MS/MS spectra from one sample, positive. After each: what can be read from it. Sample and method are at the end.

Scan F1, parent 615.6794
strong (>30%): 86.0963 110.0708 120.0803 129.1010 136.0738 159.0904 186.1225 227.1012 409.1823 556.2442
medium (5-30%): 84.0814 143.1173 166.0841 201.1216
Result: Small ions: 159.0904 C10H11N2+, 110.0708 C5H8N3+, 86.0963 C5H12N+. Possible markers: 159.0904 (tryptophan immonium), 110.0708 (histidine immonium). Retention 273 s.

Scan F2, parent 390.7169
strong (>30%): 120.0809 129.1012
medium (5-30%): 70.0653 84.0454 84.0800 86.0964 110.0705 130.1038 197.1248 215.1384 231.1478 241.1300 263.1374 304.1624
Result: Small ions: 110.0705 C5H8N3+, 86.0964 C5H12N+, 84.0800 C5H10N+, 70.0653 C4H8N+. Possible markers: 70.0653 (proline immonium). Retention 277 s.

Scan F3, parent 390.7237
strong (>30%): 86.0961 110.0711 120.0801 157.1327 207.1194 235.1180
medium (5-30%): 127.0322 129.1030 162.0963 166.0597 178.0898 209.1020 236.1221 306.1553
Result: Small ions: 86.0961 C5H12N+. Possible markers: 86.0961 (leucine or isoleucine immonium). Retention 273 s.

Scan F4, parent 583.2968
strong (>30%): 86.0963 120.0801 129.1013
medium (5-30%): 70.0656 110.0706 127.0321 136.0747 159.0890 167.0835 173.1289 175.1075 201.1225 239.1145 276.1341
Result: Small ions: 110.0706 C5H8N3+, 86.0963 C5H12N+, 70.0656 C4H8N+. Possible markers: 86.0963 (leucine or isoleucine immonium). Retention 273 s.

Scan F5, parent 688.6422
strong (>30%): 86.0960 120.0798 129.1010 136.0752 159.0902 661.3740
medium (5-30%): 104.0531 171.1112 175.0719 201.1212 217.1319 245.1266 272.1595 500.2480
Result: Small ions: 136.0752 C8H10NO+, 86.0960 C5H12N+. Possible markers: 136.0752 (tyrosine immonium), 86.0960 (leucine or isoleucine immonium). Retention 274 s.

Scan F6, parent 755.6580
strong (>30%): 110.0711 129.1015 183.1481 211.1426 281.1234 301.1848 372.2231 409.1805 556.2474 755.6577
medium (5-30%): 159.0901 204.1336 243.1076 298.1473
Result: No confident match or formula. Retention 274 s.

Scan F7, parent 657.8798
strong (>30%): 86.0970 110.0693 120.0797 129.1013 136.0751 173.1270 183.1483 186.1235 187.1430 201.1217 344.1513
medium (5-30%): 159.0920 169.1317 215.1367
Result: Small ions: 86.0970 C5H12N+. Possible markers: 86.0970 (leucine or isoleucine immonium). Retention 271 s.

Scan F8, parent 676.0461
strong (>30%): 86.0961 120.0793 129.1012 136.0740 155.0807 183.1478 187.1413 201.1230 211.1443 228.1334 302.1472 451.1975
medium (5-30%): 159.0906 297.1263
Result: Small ions: 159.0906 C10H11N2+, 86.0961 C5H12N+. Possible markers: 159.0906 (tryptophan immonium), 86.0961 (leucine or isoleucine immonium). Retention 276 s.

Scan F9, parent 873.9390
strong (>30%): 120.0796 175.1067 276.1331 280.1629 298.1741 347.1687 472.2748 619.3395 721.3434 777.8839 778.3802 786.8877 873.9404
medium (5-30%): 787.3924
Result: No annotation. Retention 274 s.

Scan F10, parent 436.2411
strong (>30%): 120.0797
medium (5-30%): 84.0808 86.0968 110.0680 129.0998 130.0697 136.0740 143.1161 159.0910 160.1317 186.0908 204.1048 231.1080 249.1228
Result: Small ions: 159.0910 C10H11N2+, 86.0968 C5H12N+, 84.0808 C5H10N+. Retention 276 s.

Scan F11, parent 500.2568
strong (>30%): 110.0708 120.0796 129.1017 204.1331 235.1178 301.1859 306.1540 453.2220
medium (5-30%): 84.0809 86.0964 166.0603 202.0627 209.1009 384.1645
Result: Small ions: 110.0708 C5H8N3+, 86.0964 C5H12N+, 84.0809 C5H10N+. Possible markers: 110.0708 (histidine immonium), 86.0964 (leucine or isoleucine immonium), 84.0809 (lysine or pipecolate immonium). Retention 279 s.

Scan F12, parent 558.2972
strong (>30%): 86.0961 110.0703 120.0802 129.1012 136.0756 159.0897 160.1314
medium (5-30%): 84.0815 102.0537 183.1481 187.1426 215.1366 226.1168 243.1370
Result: Tentative formulas, best first: C21H44N5O12+ (score 0.11, explains 91%). Small ions: 136.0756 C8H10NO+, 110.0703 C5H8N3+, 86.0961 C5H12N+. Possible markers: 136.0756 (tyrosine immonium), 110.0703 (histidine immonium). Retention 277 s.

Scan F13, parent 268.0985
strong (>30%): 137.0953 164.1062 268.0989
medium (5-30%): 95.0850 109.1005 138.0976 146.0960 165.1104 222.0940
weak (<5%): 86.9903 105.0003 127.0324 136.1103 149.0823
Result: Tentative formulas, best first: C13H18NO3S+ (score 0.64, explains 74%). The first would be C13H17NO3S as [M+H]+. Assuming C13H18NO3S+: main product ions: 222.0940 C12H16NOS+, 164.1062 C10H14NO+, 146.0960 C10H12N+, 137.0953 C9H13O+, 109.1005 C8H13+, 95.0850 C7H11+. Mass differences fit CH2O2 to 222.0940. Retention 280 s.

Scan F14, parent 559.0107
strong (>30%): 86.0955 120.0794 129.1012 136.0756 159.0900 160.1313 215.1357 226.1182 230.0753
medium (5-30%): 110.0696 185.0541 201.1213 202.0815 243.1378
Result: Small ions: 136.0756 C8H10NO+, 86.0955 C5H12N+. Possible markers: 136.0756 (tyrosine immonium). Retention 276 s.

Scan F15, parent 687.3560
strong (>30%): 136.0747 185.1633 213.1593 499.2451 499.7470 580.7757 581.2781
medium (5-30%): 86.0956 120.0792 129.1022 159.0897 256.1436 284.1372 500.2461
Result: Small ions: 86.0956 C5H12N+. Possible markers: 86.0956 (leucine or isoleucine immonium). Retention 277 s.

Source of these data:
Source given for the study: food metagenome
Instrument: maXis
Sample: material: food and beverage; method: C18 RP-UHPLC, Bruker maXis Impact Q-TOF, positive mode LC-MS/MS; extract: ethanol
Data set: Global Foodomics dataset 3500
Keywords: food
